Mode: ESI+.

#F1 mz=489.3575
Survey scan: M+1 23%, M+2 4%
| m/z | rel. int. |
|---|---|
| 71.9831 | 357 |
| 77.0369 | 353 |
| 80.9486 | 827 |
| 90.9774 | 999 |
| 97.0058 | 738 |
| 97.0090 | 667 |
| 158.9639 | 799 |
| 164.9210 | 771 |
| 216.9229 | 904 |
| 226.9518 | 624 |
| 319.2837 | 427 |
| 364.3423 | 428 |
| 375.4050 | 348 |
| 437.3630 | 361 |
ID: Best ion formula, uncertain: C30H49O5+. The call may need more than this one scan. Much of the strong signal is not assigned to this ion. RT 1.8 min. Collision energy 27.5.

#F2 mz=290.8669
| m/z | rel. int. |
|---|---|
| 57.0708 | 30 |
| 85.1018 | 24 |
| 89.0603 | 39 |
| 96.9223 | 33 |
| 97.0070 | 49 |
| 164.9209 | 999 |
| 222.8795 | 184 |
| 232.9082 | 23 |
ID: Likely inorganic or metal-containing ion. The spectrum may be mixed. RT 1.5 min. Collision energy 27.5.

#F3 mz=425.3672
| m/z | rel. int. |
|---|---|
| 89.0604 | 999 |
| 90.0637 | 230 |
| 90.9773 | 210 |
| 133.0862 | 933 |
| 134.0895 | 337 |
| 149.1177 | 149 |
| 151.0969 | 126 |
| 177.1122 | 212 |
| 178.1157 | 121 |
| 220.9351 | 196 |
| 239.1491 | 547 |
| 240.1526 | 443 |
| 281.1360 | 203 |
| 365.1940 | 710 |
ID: Likely Laureth-5, CCCCCCCCCCCCOCCOCCOCCOCCOCCO or a close isomer (C22H46O6, [M+NH4]+). Likely class: Organooxygen compounds. The selected precursor is its M+1 isotope peak. The spectrum may be mixed. RT 2.4 min. Collision energy 27.5.

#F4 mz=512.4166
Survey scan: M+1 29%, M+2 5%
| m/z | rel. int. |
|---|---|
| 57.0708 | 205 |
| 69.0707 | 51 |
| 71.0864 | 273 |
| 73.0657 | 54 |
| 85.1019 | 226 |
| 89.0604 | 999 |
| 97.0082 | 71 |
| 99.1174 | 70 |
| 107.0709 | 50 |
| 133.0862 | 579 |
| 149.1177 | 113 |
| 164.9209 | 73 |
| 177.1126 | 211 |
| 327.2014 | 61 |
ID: Tentatively Dodecylheptaglycol, CCCCCCCCCCCCOCCOCCOCCOCCOCCOCCOCCO or a related isomer (C26H54O8, [M+NH4]+). Likely class: Organooxygen compounds. RT 1.9 min. Collision energy 27.5.
Peak formulas, by exact mass: 327.2014 C14H31O8+ | 177.1126 C8H17O4+ | 149.1177 C7H17O3+ | 133.0862 C6H13O3+ | 107.0709 C4H11O3+ | 99.1174 C7H15+ | 89.0604 C4H9O2+ | 85.1019 C6H13+ | 73.0657 C4H9O+ | 71.0864 C5H11+ | 69.0707 C5H9+ | 57.0708 C4H9+
Candidates for C26H54O8 [M+NH4]+, with the chance of each: Dodecylheptaglycol, CCCCCCCCCCCCOCCOCCOCCOCCOCCOCCOCCO: 0.32 | something else: 0.68

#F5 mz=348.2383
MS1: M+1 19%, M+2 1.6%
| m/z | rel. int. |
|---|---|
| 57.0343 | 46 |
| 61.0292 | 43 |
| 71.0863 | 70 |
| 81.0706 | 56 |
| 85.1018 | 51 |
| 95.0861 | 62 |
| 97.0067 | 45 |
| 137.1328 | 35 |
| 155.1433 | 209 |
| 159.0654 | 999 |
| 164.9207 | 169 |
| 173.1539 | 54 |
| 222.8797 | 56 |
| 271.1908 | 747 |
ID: Best ion formula, uncertain: C17H34NO6+. RT 2.3 min. Collision energy 27.5.
Peak formulas, by exact mass: 271.1908 C15H27O4+ (C2H7NO2 lost) | 173.1539 C10H21O2+ | 159.0654 C7H11O4+ | 155.1433 C10H19O+ | 95.0861 C7H11+ | 85.1018 C6H13+ | 81.0706 C6H9+ | 71.0863 C5H11+ | 61.0292 C2H5O2+ | 57.0343 C3H5O+

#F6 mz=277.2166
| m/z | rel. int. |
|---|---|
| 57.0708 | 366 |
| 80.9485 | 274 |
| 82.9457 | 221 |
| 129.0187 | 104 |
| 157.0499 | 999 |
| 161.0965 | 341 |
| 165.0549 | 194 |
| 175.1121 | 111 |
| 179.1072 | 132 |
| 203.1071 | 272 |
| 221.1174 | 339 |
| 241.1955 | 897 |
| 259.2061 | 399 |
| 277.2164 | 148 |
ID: C18H29O2+; most likely C18H28O2 as [M+H]+. No structure assigned. The spectrum may be mixed. RT 1.5 min. Collision energy 27.5.

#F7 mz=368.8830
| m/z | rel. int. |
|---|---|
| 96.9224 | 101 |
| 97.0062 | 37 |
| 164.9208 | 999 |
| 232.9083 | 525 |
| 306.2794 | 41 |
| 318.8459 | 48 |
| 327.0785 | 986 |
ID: Likely inorganic or metal-containing ion. The spectrum may be mixed. RT 3.2 min. Collision energy 27.5.

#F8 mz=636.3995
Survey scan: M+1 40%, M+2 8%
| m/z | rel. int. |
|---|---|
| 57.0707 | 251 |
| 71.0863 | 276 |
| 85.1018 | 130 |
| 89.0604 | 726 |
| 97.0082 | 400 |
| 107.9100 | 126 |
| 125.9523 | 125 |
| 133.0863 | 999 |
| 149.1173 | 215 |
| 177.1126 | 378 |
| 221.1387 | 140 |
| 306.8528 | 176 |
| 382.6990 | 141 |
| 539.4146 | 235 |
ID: C28H62NO12S+; most likely C28H58O12S as [M+NH4]+. No structure assigned. This scan alone may not settle the call. RT 1.9 min. Collision energy 27.5.
Peak formulas, by exact mass: 221.1387 C10H21O5+ | 177.1126 C8H17O4+ | 149.1173 C7H17O3+ | 133.0863 C6H13O3+ | 89.0604 C4H9O2+ | 85.1018 C6H13+ | 71.0863 C5H11+ | 57.0707 C4H9+
Candidates for C28H58O12S [M+NH4]+, with the chance of each: CCCCCCCCCCCCOCCOCCOCCOCCOCCOCCOCCOCCOS(=O)(=O)O: 0.36 | something else: 0.64

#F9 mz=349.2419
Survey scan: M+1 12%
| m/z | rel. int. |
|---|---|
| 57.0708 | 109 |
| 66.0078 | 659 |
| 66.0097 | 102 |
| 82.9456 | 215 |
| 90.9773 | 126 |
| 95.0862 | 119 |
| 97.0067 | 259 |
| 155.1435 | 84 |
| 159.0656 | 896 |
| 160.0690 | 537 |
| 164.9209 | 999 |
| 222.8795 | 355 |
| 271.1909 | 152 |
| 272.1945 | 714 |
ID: Composition C17H34NO6+; not identified further. The selected precursor is its M+1 isotope peak. RT 2.3 min. Collision energy 27.5.

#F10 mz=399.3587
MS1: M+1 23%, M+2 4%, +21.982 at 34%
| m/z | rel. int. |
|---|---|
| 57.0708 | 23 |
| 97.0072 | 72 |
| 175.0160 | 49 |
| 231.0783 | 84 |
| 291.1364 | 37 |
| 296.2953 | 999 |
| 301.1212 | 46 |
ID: Likely pendecamaine, CCCCCCCCCCCCCCCC(=O)NCCC[N+](C)(C)CC(=O)[O-] or a close isomer (C23H46N2O3, [M+H]+). Likely class: Carboxylic acids and derivatives. RT 3.1 min. Collision energy 27.5.
Peak formulas, by exact mass: 296.2953 C19H38NO+
Candidates for C23H46N2O3 [M+H]+, with the chance of each: pendecamaine, CCCCCCCCCCCCCCCC(=O)NCCC[N+](C)(C)CC(=O)[O-]: 0.81 | something else: 0.19

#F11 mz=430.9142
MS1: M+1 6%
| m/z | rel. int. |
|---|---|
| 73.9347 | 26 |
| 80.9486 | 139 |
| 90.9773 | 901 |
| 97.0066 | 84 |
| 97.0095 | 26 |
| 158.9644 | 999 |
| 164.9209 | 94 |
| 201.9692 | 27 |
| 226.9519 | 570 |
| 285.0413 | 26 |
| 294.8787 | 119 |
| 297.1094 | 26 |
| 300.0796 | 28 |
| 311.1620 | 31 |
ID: Likely salt cluster ion: C6H6O12Na7+. RT 2.7 min. Collision energy 27.5.

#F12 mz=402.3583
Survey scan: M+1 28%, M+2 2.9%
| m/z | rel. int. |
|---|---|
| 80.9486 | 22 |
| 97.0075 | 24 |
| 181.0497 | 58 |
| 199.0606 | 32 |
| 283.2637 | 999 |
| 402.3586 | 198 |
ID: Best ion formula, uncertain: C23H48NO4+. RT 3.1 min. Collision energy 27.5.
Peak formulas, by exact mass: 402.3586 C23H48NO4+ (precursor) | 283.2637 C18H35O2+

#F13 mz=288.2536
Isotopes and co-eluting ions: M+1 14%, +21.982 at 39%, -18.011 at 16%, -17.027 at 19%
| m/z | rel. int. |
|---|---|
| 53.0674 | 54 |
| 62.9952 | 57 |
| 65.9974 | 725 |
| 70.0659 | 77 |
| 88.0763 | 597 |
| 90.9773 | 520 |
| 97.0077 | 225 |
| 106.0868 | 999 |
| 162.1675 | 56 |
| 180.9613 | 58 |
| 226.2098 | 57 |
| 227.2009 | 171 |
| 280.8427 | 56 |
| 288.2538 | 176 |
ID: Likely Lauryl diethanolamide, CCCCCCCCCCCC(=O)N(CCO)CCO or a close isomer (C16H33NO3, [M+H]+). Likely class: Fatty Acyls. RT 1.7 min. Collision energy 27.5.
Peak formulas, by exact mass: 288.2538 C16H34NO3+ (precursor) | 227.2009 C14H27O2+ (C2H7NO lost) | 106.0868 C4H12NO2+ | 88.0763 C4H10NO+ | 70.0659 C4H8N+
Candidates for C16H33NO3 [M+H]+, with the chance of each: Lauryl diethanolamide, CCCCCCCCCCCC(=O)N(CCO)CCO: 0.90 | something else: 0.10

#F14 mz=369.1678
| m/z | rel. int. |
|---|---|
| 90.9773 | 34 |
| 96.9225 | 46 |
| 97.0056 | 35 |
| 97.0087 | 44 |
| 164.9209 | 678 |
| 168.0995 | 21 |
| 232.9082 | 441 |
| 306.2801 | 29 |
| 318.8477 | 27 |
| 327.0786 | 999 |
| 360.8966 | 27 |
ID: Composition C17H30KO6+; not identified further. Another ion of the same compound would help confirm this. Much of the strong signal is not assigned to this ion. The spectrum may be mixed. RT 2.3 min. Collision energy 27.5.

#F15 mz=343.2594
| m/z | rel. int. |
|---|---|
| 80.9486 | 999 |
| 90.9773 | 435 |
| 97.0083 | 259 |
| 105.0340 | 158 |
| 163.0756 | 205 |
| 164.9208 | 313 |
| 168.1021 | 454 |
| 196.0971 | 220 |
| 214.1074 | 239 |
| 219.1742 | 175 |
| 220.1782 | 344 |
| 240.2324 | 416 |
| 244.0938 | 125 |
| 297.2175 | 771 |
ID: Best ion formula, uncertain: C18H35N2O4+. The call may need more than this one scan. The spectrum may be mixed. RT 1.7 min. Collision energy 27.5.
Peak formulas, by exact mass: 297.2175 C16H29N2O3+ (C2H6O lost) | 240.2324 C15H30NO+ | 219.1742 C15H23O+ | 214.1074 C10H16NO4+ | 168.1021 C9H14NO2+ | 163.0756 C10H11O2+ | 105.0340 C7H5O+

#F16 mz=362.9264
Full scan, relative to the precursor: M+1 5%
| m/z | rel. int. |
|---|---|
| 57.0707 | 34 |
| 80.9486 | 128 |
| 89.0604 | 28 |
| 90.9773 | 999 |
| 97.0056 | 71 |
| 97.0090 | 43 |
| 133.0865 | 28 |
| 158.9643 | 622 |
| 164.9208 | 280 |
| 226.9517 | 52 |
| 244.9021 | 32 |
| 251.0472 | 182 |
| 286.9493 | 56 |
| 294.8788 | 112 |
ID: Likely salt cluster ion: C5H5O10Na6+. RT 2.2 min. Collision energy 27.5.

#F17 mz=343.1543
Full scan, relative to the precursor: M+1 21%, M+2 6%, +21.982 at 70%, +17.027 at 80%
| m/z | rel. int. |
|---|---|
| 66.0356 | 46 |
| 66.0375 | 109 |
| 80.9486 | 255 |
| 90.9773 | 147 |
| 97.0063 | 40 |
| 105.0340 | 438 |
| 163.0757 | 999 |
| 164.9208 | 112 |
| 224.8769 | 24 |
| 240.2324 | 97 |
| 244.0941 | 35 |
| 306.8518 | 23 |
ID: Tentative formulas, best first: C20H23O5+ (33% of fragment height). If C20H23O5+: main product ions: 163.0757 C10H11O2+, 105.0340 C7H5O+. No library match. RT 1.5 min. Collision energy 27.5.

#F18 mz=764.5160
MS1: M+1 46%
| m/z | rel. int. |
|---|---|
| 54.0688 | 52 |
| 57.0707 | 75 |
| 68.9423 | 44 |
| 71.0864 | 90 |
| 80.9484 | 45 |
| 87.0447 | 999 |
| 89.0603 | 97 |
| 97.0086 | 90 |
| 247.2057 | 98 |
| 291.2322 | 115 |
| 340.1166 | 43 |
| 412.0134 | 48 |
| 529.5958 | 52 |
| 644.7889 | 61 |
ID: [M+NH4]+ of C39H70O13; best candidate, uncertain: CCCCCCCCCc1ccc(OCCOCCOCCOCCOCCOCCOCCOCCOCCOCCOCCOC(C)=O)cc1. Likely class: Phenol ethers. RT 2.5 min. Collision energy 27.5.
Peak formulas, by exact mass: 291.2322 C19H31O2+ | 247.2057 C17H27O+ | 89.0603 C4H9O2+ | 87.0447 C4H7O2+ | 71.0864 C5H11+ | 57.0707 C4H9+
Candidates for C39H70O13 [M+NH4]+, with the chance of each: CCCCCCCCCc1ccc(OCCOCCOCCOCCOCCOCCOCCOCCOCCOCCOCCOC(C)=O)cc1: 0.62 | something else: 0.38

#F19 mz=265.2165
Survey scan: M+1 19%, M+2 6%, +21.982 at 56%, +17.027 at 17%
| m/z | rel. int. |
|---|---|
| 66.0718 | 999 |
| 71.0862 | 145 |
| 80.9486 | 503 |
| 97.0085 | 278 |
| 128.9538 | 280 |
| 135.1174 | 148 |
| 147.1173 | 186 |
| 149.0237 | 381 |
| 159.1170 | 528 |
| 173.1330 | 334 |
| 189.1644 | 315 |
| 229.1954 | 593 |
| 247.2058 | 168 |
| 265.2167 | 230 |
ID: Composition C17H29O2+; not identified further. Much of the strong signal is not assigned to this ion. RT 1.7 min. Collision energy 27.5.

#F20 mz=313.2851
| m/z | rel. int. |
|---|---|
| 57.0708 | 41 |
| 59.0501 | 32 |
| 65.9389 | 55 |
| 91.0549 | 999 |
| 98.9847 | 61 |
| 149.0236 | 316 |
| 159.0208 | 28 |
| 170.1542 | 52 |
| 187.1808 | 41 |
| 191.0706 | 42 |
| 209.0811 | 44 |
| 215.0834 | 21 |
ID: Best ion formula, uncertain: C18H37N2O2+. The spectrum may be mixed. RT 1.8 min. Collision energy 27.5.
Peak formulas, by exact mass: 187.1808 C10H23N2O+ | 170.1542 C10H20NO+ | 91.0549 C7H7+ | 57.0708 C4H9+

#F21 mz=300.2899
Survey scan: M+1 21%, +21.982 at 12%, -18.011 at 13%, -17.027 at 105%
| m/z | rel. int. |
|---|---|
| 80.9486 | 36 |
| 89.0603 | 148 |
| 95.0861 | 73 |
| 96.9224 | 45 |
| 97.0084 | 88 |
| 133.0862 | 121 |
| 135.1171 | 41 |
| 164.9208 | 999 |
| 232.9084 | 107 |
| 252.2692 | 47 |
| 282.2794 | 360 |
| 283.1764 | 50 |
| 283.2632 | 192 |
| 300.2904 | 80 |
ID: Best ion formula, uncertain: C18H38NO2+. Much of the strong signal is not assigned to this ion. RT 2.5 min. Collision energy 27.5.

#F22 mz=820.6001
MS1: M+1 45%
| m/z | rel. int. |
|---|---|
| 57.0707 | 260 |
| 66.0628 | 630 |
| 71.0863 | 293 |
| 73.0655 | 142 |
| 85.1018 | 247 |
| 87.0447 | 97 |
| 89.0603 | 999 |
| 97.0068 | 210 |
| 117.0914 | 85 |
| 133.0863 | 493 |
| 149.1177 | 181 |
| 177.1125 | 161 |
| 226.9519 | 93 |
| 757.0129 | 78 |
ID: C40H86NO15+; most likely C40H82O15 as [M+NH4]+. No structure assigned. RT 2.6 min. Collision energy 27.5.
Peak formulas, by exact mass: 177.1125 C8H17O4+ | 149.1177 C7H17O3+ | 133.0863 C6H13O3+ | 117.0914 C6H13O2+ | 89.0603 C4H9O2+ | 87.0447 C4H7O2+ | 85.1018 C6H13+ | 73.0655 C4H9O+ | 71.0863 C5H11+ | 57.0707 C4H9+
Candidates for C40H82O15 [M+NH4]+, with the chance of each: CCCCCCCCCCCCOCCOCCOCCOCCOCCOCCOCCOCCOCCOCCOCCOCCOCCOCCO: 0.30 | something else: 0.70

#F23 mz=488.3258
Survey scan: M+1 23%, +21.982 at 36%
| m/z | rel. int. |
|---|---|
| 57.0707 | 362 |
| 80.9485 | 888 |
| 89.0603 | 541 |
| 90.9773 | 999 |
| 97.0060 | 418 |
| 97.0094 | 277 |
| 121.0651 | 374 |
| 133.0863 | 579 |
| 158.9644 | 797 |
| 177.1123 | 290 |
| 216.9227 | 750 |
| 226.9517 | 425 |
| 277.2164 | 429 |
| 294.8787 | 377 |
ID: Best ion formula, uncertain: C22H50NO8S+. The call may need more than this one scan. Much of the strong signal is not assigned to this ion. RT 1.9 min. Collision energy 27.5.

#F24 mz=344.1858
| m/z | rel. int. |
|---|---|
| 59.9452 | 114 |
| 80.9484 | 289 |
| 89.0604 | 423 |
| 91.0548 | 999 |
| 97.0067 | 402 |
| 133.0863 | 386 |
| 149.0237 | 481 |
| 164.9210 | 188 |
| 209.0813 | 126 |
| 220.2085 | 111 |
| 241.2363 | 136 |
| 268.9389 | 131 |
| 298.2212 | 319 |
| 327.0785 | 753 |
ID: Best ion formula, uncertain: C20H26NO4+. This scan alone may not settle the call. The spectrum may be mixed. RT 1.7 min. Collision energy 27.5.

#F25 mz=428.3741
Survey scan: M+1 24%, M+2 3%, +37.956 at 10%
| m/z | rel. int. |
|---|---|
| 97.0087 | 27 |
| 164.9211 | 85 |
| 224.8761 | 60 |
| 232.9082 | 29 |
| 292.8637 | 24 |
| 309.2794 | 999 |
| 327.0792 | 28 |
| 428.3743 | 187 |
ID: C25H50NO4+; most likely C25H50NO4 as [M]+. No structure assigned. RT 3.1 min. Collision energy 27.5.
Peak formulas, by exact mass: 428.3743 C25H50NO4+ (precursor) | 309.2794 C20H37O2+

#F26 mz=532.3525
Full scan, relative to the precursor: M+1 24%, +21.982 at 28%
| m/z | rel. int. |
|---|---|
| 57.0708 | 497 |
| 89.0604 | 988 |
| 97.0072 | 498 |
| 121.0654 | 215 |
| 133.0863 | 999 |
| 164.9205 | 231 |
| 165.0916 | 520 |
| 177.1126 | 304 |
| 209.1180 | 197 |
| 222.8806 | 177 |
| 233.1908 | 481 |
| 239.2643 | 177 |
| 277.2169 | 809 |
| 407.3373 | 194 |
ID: Best ion formula, uncertain: C24H54NO9S+. The call may need more than this one scan. RT 1.9 min. Collision energy 27.5.
Peak formulas, by exact mass: 407.3373 C22H47O6+ | 277.2169 C18H29O2+ | 233.1908 C16H25O+ | 209.1180 C12H17O3+ | 177.1126 C8H17O4+ | 165.0916 C10H13O2+ | 133.0863 C6H13O3+ | 121.0654 C8H9O+ | 89.0604 C4H9O2+ | 57.0708 C4H9+
Candidates for C24H50O9S [M+NH4]+, with the chance of each: CCCCCCCCCCCCCCOCCOCCOCCOCCOCCOS(=O)(=O)O: 0.41 | something else: 0.59

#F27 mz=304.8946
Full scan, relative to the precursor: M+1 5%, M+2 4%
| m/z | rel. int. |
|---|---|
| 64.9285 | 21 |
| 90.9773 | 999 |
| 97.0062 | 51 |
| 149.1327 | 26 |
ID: Likely inorganic or metal-containing ion. RT 3.0 min. Collision energy 27.5.

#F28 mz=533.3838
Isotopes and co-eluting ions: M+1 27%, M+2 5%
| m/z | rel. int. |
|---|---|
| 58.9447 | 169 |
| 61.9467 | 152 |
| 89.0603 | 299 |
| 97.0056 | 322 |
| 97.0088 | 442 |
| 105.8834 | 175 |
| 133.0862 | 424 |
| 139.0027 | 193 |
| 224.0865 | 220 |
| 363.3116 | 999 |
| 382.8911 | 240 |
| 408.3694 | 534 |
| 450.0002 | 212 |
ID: Fragments with one fitting formula: 133.0862 C6H13O3+, 89.0603 C4H9O2+. Formula: undetermined. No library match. RT 1.8 min. Collision energy 27.5.

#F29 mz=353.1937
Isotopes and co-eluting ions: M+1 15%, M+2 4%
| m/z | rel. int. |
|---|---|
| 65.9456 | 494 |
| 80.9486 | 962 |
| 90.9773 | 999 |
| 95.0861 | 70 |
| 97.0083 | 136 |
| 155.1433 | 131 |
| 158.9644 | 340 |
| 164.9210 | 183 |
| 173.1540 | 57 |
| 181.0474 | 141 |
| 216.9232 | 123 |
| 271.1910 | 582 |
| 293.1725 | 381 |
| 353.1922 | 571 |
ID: Losses from the precursor: C2H4O2 to 293.1725. Fragments with one fitting formula: 173.1540 C10H21O2+, 155.1433 C10H19O+, 95.0861 C7H11+. Formula: undetermined. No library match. RT 2.3 min. Collision energy 27.5.

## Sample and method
Organism: Homo sapiens
Instrument: Thermo Q Exactive Orbitrap
Run details: method: ACN phase; reversed phase C18; positive mode; treatment: adipogenic differentiation cocktail; strain: TERT-hWA; extract: ACN phase; material: Adipocyte spheroids; time: day 0
Data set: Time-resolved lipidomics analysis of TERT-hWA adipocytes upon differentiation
